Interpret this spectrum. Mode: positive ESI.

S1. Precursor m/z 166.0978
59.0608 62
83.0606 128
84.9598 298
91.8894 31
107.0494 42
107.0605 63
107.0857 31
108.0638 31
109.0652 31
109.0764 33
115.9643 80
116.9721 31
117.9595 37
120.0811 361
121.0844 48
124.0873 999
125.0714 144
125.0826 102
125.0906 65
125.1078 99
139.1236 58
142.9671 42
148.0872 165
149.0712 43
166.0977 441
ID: Ion C8H12N3O+, likely [M+H]+ of C8H11N3O; structure open. RT = 6.5 min.
Assigned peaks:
- 59.0608 C2H7N2+ (loss of C6H5NO)
- 83.0606 C4H7N2+ (loss of C4H5NO)
- 107.0494 C7H7O+ (loss of CH5N3)
- 107.0605 C6H7N2+ (loss of C2H5NO)
- 124.0873 C6H10N3+ (loss of C2H2O)
- 125.0714 C6H9N2O+ (loss of C2H3N)
- 148.0872 C8H10N3+ (loss of H2O)
- 149.0712 C8H9N2O+ (loss of NH3)
- 166.0977 C8H12N3O+ precursor
Possible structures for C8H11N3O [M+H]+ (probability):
- 0.08 N-(1,4,5,6-tetrahydrocyclopenta[d]imidazol-2-yl)acetamide, CC(=O)Nc1nc2c([nH]1)CCC2
- 0.05 CC(=O)Nc1cc(C)cc(N)n1 (in silico)
- 0.03 CC(=O)Nc1ccc(C)c(N)n1 (in silico)
- 0.84 none of these

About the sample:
Organism or sample type: Homo sapiens
Instrument: Q Exactive
Study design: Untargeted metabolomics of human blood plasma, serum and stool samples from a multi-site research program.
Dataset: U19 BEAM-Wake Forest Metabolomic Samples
